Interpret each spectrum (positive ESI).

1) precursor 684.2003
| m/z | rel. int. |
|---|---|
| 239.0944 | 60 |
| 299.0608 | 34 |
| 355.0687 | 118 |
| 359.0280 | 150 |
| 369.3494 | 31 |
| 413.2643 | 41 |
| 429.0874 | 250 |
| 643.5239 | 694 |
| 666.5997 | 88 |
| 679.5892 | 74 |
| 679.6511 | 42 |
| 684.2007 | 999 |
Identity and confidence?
Reads as siloxane background ion. Eluted at 489 s.

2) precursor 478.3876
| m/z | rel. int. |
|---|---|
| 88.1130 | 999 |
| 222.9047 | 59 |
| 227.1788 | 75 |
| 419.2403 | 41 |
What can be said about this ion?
Tentative composition C29H52NO4+. A better scan would help confirm this. Eluted at 490 s.

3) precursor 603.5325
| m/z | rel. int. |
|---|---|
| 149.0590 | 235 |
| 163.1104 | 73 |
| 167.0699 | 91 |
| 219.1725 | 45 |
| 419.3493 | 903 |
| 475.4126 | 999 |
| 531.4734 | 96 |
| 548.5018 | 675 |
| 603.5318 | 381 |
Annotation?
Tentative composition C39H71O4+. This ion alone may not settle the call. Eluted at 491 s.
Annotated peaks: 603.5318 C39H71O4+ (precursor) | 531.4734 C35H63O3+ (loss of C4H8O) | 475.4126 C31H55O3+ | 419.3493 C27H47O3+ | 219.1725 C15H23O+ | 167.0699 C9H11O3+ | 163.1104 C11H15O+ | 149.0590 C9H9O2+

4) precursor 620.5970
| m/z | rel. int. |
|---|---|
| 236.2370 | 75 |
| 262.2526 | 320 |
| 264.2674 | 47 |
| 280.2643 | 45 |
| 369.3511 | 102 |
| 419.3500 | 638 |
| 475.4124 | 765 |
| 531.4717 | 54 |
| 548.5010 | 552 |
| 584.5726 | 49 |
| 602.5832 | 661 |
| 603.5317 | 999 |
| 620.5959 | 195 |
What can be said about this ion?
Ion formula C40H78NO3+; adduct and structure open. Much of the strong signal is not assigned to this ion. Eluted at 492 s.

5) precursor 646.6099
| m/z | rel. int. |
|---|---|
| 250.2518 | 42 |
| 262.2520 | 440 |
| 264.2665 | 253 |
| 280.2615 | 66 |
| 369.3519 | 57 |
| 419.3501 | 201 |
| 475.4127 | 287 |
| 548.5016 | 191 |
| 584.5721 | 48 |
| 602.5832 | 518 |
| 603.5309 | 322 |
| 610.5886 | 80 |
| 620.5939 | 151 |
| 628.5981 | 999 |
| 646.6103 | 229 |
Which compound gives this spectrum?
Likely formula C42H79NO3 ([M+H]+, ion C42H80NO3+). A better scan would help confirm this. Eluted at 492 s.
Annotated peaks: 646.6103 C42H80NO3+ (precursor) | 628.5981 C42H78NO2+ (loss of H2O) | 620.5939 C40H78NO3+ (loss of C2H2) | 610.5886 C42H76NO+ (loss of 2 H2O) | 602.5832 C40H76NO2+ (loss of C2H4O) | 584.5721 C40H74NO+ (loss of C2H6O2) | 548.5016 C35H66NO3+ (loss of C7H14) | 475.4127 C31H55O3+ | 419.3501 C27H47O3+ | 280.2615 C18H34NO+ | 264.2665 C18H34N+ | 262.2520 C18H32N+ | 250.2518 C17H32N+

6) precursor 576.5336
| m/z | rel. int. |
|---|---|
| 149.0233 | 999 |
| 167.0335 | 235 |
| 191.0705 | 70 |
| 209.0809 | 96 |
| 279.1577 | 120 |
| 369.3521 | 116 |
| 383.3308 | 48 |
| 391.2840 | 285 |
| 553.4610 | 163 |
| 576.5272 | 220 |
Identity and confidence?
Tentative composition C37H70NO3+. A better scan would help confirm this. Eluted at 496 s.

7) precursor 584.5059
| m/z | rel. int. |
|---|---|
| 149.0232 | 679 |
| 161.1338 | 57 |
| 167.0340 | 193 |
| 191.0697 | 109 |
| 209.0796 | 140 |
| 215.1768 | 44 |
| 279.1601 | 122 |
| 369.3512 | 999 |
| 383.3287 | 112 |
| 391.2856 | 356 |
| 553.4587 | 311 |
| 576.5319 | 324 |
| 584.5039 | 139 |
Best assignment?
Tentative composition C38H66NO3+. Eluted at 496 s.
Annotated peaks: 584.5039 C38H66NO3+ (precursor) | 553.4587 C37H61O3+ (loss of CH5N) | 383.3287 C27H43O+ | 369.3512 C27H45+ | 191.0697 C11H11O3+ | 149.0232 C8H5O3+
Ranked candidates for C38H62O3 [M+NH4]+: CC(C)=CCCC(C)=CCOC(=O)OC1CCC2(C)C(=CCC3C2CCC2(C)C(C(C)CCCC(C)C)CCC32)C1 (0.13) | other (0.87)

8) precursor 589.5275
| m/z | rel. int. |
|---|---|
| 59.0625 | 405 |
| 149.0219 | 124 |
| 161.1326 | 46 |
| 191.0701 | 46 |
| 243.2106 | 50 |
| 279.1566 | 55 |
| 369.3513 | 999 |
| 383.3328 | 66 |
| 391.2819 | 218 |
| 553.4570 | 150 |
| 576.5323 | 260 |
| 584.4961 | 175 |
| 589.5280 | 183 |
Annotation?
Tentative composition C37H69N2O3+. This ion alone may not settle the call. Eluted at 496 s.

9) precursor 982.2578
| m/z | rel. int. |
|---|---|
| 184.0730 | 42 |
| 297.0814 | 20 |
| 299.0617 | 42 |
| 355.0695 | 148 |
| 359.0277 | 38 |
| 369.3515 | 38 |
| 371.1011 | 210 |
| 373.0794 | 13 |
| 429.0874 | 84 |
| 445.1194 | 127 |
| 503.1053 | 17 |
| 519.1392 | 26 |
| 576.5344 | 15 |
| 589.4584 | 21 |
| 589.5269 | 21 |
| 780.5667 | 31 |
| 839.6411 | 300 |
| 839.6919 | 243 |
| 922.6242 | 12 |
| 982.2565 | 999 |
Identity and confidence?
Reads as siloxane background ion. A better scan would help confirm this. Eluted at 497 s.

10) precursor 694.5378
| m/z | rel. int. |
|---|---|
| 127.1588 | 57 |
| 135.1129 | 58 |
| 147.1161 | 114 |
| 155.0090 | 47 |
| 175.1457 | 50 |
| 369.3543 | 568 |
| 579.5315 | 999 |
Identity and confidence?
Ion formula C37H77NO8P+; adduct and structure open. A better scan would help confirm this. Eluted at 498 s.

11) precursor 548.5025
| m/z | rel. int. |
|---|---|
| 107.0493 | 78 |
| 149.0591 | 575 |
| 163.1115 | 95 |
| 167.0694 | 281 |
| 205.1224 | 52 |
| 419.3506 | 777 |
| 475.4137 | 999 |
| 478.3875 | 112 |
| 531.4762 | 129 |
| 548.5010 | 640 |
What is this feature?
[M+NH4]+ of C35H62O3; probably Irganox 1076, CCCCCCCCCCCCCCCCCCOC(=O)CCc1cc(C(C)(C)C)c(O)c(C(C)(C)C)c1 or a near isomer. Eluted at 501 s.
Annotated peaks: 548.5010 C35H66NO3+ (precursor) | 531.4762 C35H63O3+ (loss of NH3) | 475.4137 C31H55O3+ (loss of C4H11N) | 419.3506 C27H47O3+ | 205.1224 C13H17O2+ | 167.0694 C9H11O3+ | 163.1115 C11H15O+ | 149.0591 C9H9O2+ | 107.0493 C7H7O+
Ranked candidates for C35H62O3 [M+NH4]+: Irganox 1076, CCCCCCCCCCCCCCCCCCOC(=O)CCc1cc(C(C)(C)C)c(O)c(C(C)(C)C)c1 (0.77) | octadecyl 3-(2,3-ditert-butyl-4-hydroxyphenyl)propanoate, CCCCCCCCCCCCCCCCCCOC(=O)CCc1ccc(O)c(C(C)(C)C)c1C(C)(C)C (0.03) | other (0.20)

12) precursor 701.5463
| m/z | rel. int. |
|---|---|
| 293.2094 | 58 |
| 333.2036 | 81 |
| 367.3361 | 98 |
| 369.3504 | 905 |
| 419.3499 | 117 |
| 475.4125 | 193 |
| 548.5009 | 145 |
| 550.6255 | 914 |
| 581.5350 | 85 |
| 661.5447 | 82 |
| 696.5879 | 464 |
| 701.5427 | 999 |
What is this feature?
Tentative composition C45H74NaO4+. This ion alone may not settle the call. Eluted at 502 s.

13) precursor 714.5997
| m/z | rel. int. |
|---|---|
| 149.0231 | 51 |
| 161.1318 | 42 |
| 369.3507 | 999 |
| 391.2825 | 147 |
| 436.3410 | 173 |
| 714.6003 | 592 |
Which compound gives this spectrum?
Tentatively the lipid CE 18:2;O3 (C45H76O5, [M+NH4]+). Eluted at 505 s.
Annotated peaks: 714.6003 C45H80NO5+ (precursor) | 436.3410 C26H46NO4+ | 391.2825 C24H39O4+ | 369.3507 C27H45+ | 161.1318 C12H17+ | 149.0231 C8H5O3+

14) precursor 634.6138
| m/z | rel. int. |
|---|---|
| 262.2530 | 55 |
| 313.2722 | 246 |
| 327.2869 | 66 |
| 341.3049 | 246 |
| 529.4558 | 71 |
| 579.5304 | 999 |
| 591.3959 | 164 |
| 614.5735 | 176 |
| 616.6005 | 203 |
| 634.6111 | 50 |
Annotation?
Ion formula C41H80NO3+; adduct and structure open. A better scan would help confirm this. Much of the strong signal is not assigned to this ion. Eluted at 506 s.

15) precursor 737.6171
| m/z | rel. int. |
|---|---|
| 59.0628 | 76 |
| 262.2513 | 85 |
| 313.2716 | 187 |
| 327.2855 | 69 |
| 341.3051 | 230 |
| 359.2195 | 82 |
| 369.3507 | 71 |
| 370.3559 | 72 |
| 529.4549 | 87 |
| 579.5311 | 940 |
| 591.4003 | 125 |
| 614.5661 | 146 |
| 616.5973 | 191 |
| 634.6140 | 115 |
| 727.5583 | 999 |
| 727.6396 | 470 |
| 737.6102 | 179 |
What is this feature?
Tentative composition C47H81N2O4+. This ion alone may not settle the call. Eluted at 506 s.

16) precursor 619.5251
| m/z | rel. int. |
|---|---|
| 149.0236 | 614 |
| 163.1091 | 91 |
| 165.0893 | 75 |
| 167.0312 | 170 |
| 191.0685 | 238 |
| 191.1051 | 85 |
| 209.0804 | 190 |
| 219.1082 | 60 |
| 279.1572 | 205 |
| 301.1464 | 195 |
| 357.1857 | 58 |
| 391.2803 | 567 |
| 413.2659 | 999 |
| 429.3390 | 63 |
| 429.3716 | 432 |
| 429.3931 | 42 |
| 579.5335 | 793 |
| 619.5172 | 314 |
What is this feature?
Tentative composition C37H72NaO5+. This ion alone may not settle the call. Eluted at 509 s.
Annotated peaks: 429.3931 C26H53O4+ | 429.3716 C27H50NaO2+ | 391.2803 C22H40NaO4+ | 167.0312 C6H8NaO4+ | 165.0893 C8H14NaO2+ | 163.1091 C9H16NaO+

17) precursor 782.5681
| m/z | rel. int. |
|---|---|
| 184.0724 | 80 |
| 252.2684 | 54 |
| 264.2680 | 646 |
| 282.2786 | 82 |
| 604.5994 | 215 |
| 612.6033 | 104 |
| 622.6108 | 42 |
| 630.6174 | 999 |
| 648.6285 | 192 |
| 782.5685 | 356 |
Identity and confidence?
Tentative composition C42H82NNaO8P+. This ion alone may not settle the call. Eluted at 509 s.
Annotated peaks: 782.5685 C42H82NNaO8P+ (precursor) | 630.6174 C40H81NNaO2+ | 622.6108 C40H80NO3+ | 612.6033 C40H79NNaO+ | 282.2786 C18H36NO+ | 264.2680 C18H34N+ | 252.2684 C17H34N+

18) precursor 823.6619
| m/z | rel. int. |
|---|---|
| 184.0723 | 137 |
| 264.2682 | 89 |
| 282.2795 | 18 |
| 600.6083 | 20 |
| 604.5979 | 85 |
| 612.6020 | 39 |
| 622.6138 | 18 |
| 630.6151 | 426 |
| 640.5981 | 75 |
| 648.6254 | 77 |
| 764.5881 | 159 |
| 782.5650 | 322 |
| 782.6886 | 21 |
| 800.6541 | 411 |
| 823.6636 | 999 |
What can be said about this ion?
Likely formula C46H93N2O6P ([M+Na]+, ion C46H93N2NaO6P+). A better scan would help confirm this. Eluted at 510 s.
Annotated peaks: 823.6636 C46H93N2NaO6P+ (precursor) | 764.5881 C43H84NNaO6P+ (loss of C3H9N) | 622.6138 C40H80NO3+ | 600.6083 C41H78NO+ | 282.2795 C18H36NO+ | 264.2682 C18H34N+

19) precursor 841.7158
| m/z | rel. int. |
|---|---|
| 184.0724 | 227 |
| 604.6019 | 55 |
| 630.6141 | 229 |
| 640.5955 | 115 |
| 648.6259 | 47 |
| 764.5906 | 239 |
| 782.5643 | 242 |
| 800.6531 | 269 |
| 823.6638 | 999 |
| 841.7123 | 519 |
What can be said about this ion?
Tentative composition C49H98N2O6P+. Much of the strong signal is not assigned to this ion. Eluted at 510 s.

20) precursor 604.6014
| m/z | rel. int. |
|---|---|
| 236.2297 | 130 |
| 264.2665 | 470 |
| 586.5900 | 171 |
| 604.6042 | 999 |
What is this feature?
Likely the lipid Cer 40:1;O2 (C40H79NO3, [M+H-H2O]+). Eluted at 511 s.
Annotated peaks: 604.6042 C40H78NO2+ (precursor) | 586.5900 C40H76NO+ (loss of H2O) | 264.2665 C18H34N+

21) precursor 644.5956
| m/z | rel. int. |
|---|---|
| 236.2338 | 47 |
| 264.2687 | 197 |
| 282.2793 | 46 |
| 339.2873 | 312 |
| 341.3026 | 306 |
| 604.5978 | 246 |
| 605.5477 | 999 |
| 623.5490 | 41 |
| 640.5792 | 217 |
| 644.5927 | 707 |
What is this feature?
Tentative composition C40H79NNaO3+. Eluted at 511 s.

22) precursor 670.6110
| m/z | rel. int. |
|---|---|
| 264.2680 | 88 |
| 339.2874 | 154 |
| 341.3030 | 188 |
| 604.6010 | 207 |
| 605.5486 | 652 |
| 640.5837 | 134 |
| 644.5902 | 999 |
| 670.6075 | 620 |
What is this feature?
Tentatively the lipid Cer 42:2;O2 (C42H81NO3, [M+Na]+). A better scan would help confirm this. Eluted at 511 s.
Annotated peaks: 670.6075 C42H81NNaO3+ (precursor) | 644.5902 C40H79NNaO3+ (loss of C2H2) | 341.3030 C21H41O3+ | 264.2680 C18H34N+

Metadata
This injection: run type: pooled QC
Project: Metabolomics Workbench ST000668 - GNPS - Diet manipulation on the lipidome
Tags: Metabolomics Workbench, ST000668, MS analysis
